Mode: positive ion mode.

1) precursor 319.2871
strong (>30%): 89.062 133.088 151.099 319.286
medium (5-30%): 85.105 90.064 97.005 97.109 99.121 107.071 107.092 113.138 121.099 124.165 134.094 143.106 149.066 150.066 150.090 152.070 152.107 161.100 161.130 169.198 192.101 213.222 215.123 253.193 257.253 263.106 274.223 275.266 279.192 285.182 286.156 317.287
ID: [M+H]+ of C18H38O4; a weak lead is Triethylene Glycol Monododecyl Ether, CCCCCCCCCCCCOCCOCCOCCO or something close to it. Likely class: Organooxygen compounds. RT 359 s.
Fragment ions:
  m/z 107.071 C4H11O3+
  m/z 143.106 C8H15O2+ (C10H24O2 lost)
  m/z 151.099 C6H15O4+ (C12H24 lost)
  m/z 169.198 C12H25+ (C6H14O4 lost)
  m/z 213.222 C14H29O+ (C4H10O3 lost)
  m/z 319.286 C18H39O4+ precursor
Possible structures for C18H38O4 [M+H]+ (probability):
  Triethylene Glycol Monododecyl Ether, CCCCCCCCCCCCOCCOCCOCCO 0.26
  other 0.74

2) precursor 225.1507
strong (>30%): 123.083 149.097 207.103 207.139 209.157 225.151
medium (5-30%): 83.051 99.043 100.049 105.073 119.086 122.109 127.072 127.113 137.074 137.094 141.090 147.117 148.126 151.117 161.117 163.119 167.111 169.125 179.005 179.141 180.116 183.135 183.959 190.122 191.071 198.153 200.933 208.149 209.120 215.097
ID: Tentative composition C13H21O3+. RT 183 s.

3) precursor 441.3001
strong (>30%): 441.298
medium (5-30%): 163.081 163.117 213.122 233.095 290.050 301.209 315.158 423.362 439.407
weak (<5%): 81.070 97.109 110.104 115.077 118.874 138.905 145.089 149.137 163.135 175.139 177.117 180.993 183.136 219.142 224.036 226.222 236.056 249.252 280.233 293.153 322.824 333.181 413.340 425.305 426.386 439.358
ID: The ion is C26H42NaO4+. Another ion of the same compound would help confirm this. RT 529 s.

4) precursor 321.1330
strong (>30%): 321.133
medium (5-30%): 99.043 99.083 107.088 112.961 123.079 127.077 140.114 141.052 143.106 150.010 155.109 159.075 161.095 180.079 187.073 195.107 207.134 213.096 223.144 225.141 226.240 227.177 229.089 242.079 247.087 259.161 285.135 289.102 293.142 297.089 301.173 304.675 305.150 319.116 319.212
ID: Tentative composition C12H21N2O8+. The call may need more than this one scan. RT 214 s.

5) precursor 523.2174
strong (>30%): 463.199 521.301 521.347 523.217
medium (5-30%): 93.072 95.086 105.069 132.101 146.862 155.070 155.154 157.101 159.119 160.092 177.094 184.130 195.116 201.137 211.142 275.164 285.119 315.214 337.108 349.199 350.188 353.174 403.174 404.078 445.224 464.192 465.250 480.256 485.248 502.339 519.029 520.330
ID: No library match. No formula scored well. Neutral losses: C2H4O2 to 463.199. Small ions: 159.119 C12H15+, 155.154 C9H19N2+, 93.072 C7H9+. RT 271 s.

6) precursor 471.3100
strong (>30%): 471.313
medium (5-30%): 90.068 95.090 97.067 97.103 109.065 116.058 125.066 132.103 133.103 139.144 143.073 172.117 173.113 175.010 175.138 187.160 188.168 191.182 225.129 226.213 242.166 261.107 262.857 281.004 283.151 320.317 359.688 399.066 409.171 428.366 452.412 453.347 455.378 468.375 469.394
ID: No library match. No formula scored well. Small ions: 133.103 C10H13+, 97.103 C7H13+, 97.067 C6H9O+. RT 527 s.

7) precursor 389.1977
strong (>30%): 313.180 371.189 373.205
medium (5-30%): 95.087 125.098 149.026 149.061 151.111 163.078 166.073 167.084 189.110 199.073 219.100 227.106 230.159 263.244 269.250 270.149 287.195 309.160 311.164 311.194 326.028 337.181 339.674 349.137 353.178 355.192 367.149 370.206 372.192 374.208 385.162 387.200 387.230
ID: Tentative composition C22H29O6+. Some main peaks are unassigned, so the spectrum may be mixed. RT 350 s.

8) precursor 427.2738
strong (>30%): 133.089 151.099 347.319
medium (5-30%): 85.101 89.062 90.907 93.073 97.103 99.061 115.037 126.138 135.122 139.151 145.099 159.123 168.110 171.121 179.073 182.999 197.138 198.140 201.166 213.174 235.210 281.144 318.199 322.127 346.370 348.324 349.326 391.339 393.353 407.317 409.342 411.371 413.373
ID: Likely 2-[2-(2-tetradecoxyethoxy)ethoxy]ethyl hydrogen sulfate, CCCCCCCCCCCCCCOCCOCCOCCOS(=O)(=O)O or a close isomer (C20H42O7S, [M+H]+). RT 416 s.
Fragment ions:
  m/z 85.101 C6H13+
  m/z 97.103 C7H13+
  m/z 139.151 C10H19+
  m/z 151.099 C6H15O4+
  m/z 171.121 C10H19S+
  m/z 182.999 C4H7O6S+
  m/z 197.138 C12H21S+
  m/z 201.166 C15H21+
  m/z 281.144 C12H25O5S+ (C8H18O2 lost)
  m/z 347.319 C20H43O4+ (SO3 lost)
Possible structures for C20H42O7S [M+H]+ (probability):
  2-[2-(2-tetradecoxyethoxy)ethoxy]ethyl hydrogen sulfate, CCCCCCCCCCCCCCOCCOCCOCCOS(=O)(=O)O 0.71
  other 0.29

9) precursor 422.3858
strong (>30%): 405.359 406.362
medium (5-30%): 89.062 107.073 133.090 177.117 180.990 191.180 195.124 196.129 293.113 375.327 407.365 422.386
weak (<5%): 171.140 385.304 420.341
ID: Tentative composition C23H52NO5+. The call may need more than this one scan. RT 465 s.
Fragment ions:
  m/z 171.140 C10H19O2+
  m/z 191.180 C14H23+
  m/z 195.124 C8H19O5+
  m/z 405.359 C23H49O5+ (NH3 lost)
  m/z 422.386 C23H52NO5+ precursor
Possible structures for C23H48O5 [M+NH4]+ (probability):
  2-[2-[2-(2-pentadecoxyethoxy)ethoxy]ethoxy]ethanol, CCCCCCCCCCCCCCCOCCOCCOCCOCCO 0.26
  other 0.74

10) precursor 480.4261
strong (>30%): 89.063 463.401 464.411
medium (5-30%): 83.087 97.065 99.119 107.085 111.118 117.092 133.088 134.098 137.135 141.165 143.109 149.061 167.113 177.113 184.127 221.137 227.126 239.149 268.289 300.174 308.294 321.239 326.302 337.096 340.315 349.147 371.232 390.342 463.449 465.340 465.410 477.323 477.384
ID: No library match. No formula scored well. Neutral losses: NH3 to 463.401. Small ions: 141.165 C10H21+, 137.135 C10H17+, 111.118 C8H15+, 99.119 C7H15+, 83.087 C6H11+. RT 484 s.

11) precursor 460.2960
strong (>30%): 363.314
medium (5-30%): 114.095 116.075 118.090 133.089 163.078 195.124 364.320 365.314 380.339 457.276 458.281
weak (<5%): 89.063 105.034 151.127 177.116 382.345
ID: [M+NH4]+ of C20H42O8S; a weak lead is CCCCCCCCCCCCOCCOCCOCCOCCOS(=O)(=O)O or something close to it. Likely class: Organic sulfuric acids and derivatives. RT 364 s.
Fragment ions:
  m/z 105.034 C7H5O+
  m/z 133.089 C6H13O3+
  m/z 163.078 C10H11O2+
  m/z 363.314 C20H43O5+ (H3NO3S lost)
Possible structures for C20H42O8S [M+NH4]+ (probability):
  CCCCCCCCCCCCOCCOCCOCCOCCOS(=O)(=O)O 0.59
  other 0.41

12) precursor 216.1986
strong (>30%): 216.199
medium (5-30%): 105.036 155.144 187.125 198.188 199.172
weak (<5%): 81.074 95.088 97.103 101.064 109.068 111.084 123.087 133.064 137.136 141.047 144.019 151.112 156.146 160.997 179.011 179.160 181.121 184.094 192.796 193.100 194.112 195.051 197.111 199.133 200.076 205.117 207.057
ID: Tentative composition C12H26NO2+. RT 275 s.

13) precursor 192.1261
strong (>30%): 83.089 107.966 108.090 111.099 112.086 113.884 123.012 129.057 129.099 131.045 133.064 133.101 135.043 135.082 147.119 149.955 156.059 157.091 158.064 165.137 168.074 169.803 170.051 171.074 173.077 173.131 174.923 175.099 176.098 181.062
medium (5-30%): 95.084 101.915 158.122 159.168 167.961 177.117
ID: Tentative composition C8H18NO4+. A better scan would help confirm this. Some main peaks are unassigned, so the spectrum may be mixed. RT 156 s.

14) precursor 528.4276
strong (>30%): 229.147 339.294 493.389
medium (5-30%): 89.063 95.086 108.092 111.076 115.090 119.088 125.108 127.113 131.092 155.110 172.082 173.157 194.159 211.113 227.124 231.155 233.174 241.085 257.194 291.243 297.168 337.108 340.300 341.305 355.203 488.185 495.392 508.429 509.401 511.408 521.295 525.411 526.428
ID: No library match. Candidate ion formulas, none certain: C30H58NO6+ (score 0.32, explains 60%). Neutral losses: H2O + NH3 to 493.389. RT 502 s.

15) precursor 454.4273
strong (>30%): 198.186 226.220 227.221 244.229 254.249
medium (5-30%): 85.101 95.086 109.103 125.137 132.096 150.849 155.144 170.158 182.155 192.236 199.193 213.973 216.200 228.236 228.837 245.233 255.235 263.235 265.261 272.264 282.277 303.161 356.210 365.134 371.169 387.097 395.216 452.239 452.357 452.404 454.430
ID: Tentative composition C28H56NO3+. RT 553 s.
Fragment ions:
  m/z 85.101 C6H13+
  m/z 95.086 C7H11+
  m/z 109.103 C8H13+
  m/z 155.144 C10H19O+
  m/z 182.155 C11H20NO+
  m/z 198.186 C12H24NO+
  m/z 216.200 C12H26NO2+
  m/z 226.220 C14H28NO+
  m/z 228.236 C14H30NO+
  m/z 244.229 C14H30NO2+
  m/z 254.249 C16H32NO+
  m/z 255.235 C16H31O2+ (C12H25NO lost)
  m/z 454.430 C28H56NO3+ precursor
Possible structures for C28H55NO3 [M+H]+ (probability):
  12-(hexadecanoylamino)dodecanoic acid, CCCCCCCCCCCCCCCC(=O)NCCCCCCCCCCCC(=O)O 0.11
  other 0.89

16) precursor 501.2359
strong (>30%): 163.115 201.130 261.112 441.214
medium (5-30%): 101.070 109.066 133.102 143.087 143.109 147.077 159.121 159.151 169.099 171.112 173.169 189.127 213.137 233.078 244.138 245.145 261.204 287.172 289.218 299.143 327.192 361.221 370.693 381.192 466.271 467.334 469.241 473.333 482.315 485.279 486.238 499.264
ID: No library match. No formula scored well. Neutral losses: C2H4O2 to 441.214. Small ions: 143.087 C11H11+. RT 271 s.

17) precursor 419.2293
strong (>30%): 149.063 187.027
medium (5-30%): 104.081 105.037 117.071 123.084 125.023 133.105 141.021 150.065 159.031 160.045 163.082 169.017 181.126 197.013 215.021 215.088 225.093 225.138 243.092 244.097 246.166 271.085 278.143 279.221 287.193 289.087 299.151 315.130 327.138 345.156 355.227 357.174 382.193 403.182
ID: The ion is C20H35O9+. A better scan would help confirm this. Some main peaks are unassigned, so the spectrum may be mixed. RT 330 s.

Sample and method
Sample origin: Homo sapiens
Instrument: maXis
Preparation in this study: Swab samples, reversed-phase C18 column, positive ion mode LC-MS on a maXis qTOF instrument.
Material: skin swab, hand
Method: C18 column, positive mode, maXis
Title: Surferbiome Morocco
MassIVE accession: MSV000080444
